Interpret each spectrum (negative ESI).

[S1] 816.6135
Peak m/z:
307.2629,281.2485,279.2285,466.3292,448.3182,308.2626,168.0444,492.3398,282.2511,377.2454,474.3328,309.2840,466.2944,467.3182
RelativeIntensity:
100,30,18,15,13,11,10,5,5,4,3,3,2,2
Likely formula C44H86NO7P ([M+HCOO]-, ion C45H87NO9P-). Retention time: 14.4 min. Collision energy 40.
Peak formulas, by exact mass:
  168.0444 C11H6NO-
  281.2485 C18H33O2-
  307.2629 C20H35O2-
  448.3182 C23H47NO5P-
  466.3292 C23H49NO6P-

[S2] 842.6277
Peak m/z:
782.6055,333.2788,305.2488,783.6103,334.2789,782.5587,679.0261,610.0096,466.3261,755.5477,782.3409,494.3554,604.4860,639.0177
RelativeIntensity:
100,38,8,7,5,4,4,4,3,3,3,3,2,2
Tentatively the lipid PE O-40:3 (C45H86NO7P, [M+CH3COO]-). Retention time: 14.6 min. Collision energy 20.
Peak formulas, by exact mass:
  333.2788 C22H37O2-
  782.6055 C45H85NO7P- loss of C2H4O2

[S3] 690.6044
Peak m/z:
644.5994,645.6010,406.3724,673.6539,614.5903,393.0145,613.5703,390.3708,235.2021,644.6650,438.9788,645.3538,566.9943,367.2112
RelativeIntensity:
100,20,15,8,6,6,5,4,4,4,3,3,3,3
Best ion formula, uncertain: C43H80NO5-. A better scan would help confirm this. Retention time: 14.7 min. Collision energy 20.

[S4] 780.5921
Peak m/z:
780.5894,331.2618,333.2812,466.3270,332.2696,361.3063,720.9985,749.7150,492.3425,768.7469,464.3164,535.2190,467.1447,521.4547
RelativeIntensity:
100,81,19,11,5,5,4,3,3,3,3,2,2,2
Composition C45H83NO7P-; not identified further. Retention time: 14.4 min. Collision energy 20.

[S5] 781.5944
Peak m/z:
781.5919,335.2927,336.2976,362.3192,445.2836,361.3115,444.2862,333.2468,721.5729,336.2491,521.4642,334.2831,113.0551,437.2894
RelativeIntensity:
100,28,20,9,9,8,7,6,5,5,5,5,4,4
Composition C45H83NO7P-; not identified further. The selected precursor is its M+1 isotope peak. Retention time: 14.7 min. Collision energy 20.

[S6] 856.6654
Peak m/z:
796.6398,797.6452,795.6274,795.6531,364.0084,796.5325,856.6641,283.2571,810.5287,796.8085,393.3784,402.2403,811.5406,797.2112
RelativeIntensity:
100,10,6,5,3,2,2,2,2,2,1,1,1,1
Best ion formula, uncertain: C48H92N2O8P-. The selected precursor is its M+1 isotope peak. Retention time: 14.4 min. Collision energy 20.

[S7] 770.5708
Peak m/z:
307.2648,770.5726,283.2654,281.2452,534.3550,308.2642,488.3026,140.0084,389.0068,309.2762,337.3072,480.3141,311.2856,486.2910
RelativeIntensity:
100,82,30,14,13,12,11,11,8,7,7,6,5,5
Best ion formula, uncertain: C43H81NO8P-. The call may need more than this one scan. Retention time: 14.5 min. Collision energy 20.

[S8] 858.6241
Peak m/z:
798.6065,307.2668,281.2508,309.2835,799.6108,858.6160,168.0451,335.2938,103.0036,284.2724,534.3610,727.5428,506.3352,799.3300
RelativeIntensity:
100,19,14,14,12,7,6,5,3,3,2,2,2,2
Composition C47H89NO10P-; not identified further. Retention time: 14.4 min. Collision energy 20.

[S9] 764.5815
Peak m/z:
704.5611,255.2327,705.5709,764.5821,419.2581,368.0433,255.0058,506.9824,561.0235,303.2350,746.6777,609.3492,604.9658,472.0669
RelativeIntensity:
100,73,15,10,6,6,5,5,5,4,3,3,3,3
Composition C41H83NO9P-; not identified further. Retention time: 14.4 min. Collision energy 20.

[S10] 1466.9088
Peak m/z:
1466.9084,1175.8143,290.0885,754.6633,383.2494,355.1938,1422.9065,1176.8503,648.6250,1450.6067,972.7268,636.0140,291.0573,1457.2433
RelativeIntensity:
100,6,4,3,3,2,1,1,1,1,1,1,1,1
Best ion formula, uncertain: C73H132N3O26-. Retention time: 14.7 min. Collision energy 40.
Candidates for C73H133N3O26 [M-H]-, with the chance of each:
  GM2 d18:1/24:0, CCCCCCCCCCCCCC=CC(O)C(COC1OC(CO)C(OC2OC(CO)C(OC3OC(CO)C(O)C(O)C3NC(C)=O)C(OC3(C(=O)O)CC(O)C(NC(C)=O)C(C(O)C(O)CO)O3)C2O)C(O)C1O)NC(=O)CCCCCCCCCCCCCCCCCCCCCCC: 34%
  GM2 d20:0/22:1, CCCCCCCCC=CCCCCCCCCCCCC(=O)NC(COC1OC(CO)C(OC2OC(CO)C(OC3OC(CO)C(O)C(O)C3NC(C)=O)C(OC3(C(=O)O)CC(O)C(NC(C)=O)C(C(O)C(O)CO)O3)C2O)C(O)C1O)C(O)CCCCCCCCCCCCCCCCC: 5%
  GM2 d18:0/24:1, CCCCCCCCC=CCCCCCCCCCCCCCC(=O)NC(COC1OC(CO)C(OC2OC(CO)C(OC3OC(CO)C(O)C(O)C3NC(C)=O)C(OC3(C(=O)O)CC(O)C(NC(C)=O)C(C(O)C(O)CO)O3)C2O)C(O)C1O)C(O)CCCCCCCCCCCCCCC: 4%
  CCCCCCCCCCCCCC=CC(O)C(COC1OC(CO)C(OC2OC(CO)C(OC3OC(COC4(C(=O)O)CC(O)C(NC(C)=O)C(C(O)C(O)CO)O4)C(O)C(O)C3NC(C)=O)C(O)C2O)C(O)C1O)NC(=O)CCCCCCCCCCCCCCCCCCCCCCC: 4%
  none of these: 53%
Peak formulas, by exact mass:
  383.2494 C27H31N2-
  972.7268 C49H102N3O15-
  1466.9084 precursor

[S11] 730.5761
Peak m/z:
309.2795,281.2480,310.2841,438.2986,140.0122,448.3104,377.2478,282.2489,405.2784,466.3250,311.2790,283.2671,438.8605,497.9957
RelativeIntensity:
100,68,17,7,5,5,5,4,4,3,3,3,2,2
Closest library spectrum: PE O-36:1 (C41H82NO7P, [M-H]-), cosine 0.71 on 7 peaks; too weak to name it. Retention time: 14.7 min. Collision energy 40.

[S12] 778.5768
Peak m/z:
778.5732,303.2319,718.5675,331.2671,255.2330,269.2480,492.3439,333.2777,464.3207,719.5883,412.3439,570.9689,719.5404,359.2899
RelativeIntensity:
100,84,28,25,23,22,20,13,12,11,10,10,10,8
Best ion formula, uncertain: C45H81NO7P-. This ion alone may not settle the call. Retention time: 14.5 min. Collision energy 20.
Peak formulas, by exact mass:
  255.2330 C16H31O2-
  269.2480 C17H33O2-
  303.2319 C20H31O2-
  333.2777 C22H37O2-
  492.3439 C25H51NO6P-
  778.5732 precursor

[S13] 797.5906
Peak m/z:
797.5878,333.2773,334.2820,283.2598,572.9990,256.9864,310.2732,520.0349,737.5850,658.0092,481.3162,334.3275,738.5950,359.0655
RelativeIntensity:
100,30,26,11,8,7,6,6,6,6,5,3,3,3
Composition C45H83NO8P-; not identified further. The selected precursor is its M+1 isotope peak. Retention time: 14.5 min. Collision energy 20.

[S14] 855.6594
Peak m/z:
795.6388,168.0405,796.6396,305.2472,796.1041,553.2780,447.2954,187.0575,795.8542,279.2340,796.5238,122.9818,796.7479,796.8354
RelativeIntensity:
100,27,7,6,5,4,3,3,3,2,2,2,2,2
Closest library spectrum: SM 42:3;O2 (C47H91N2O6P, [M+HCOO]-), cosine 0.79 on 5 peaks; too weak to name it. Retention time: 14.3 min. Collision energy 40.

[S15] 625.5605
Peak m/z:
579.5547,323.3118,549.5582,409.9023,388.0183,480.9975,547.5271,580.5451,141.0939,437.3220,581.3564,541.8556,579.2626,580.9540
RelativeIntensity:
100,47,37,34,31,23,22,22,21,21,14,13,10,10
Composition C38H74NO5-; not identified further. The selected precursor is its M+1 isotope peak. Retention time: 14.3 min. Collision energy 20.

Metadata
Instrument: Agilent 6560 Ion Mobility
Preparation in this study: Cell lysis, methanol protein precipitation, MTBE liquid-liquid extraction with SPLASH LIPIDOMIX; hydrophobic phase analysed by reversed-phase LC-MS (Hypersil GOLD aQ) on Agilent 6560 ion mobility, negative mode.
Method: negative mode, DDA, reversed phase lipidomics
Run type: pooled QC
This injection: chromatography: Reversed phase; Thermo Hypersil GOLD aQ (100 x 2.1mm,1.9um); material: Kidney
Dataset: Hypertonic stress promotes intracellular lipid accumulation via glutamine anaplerosis
Accession: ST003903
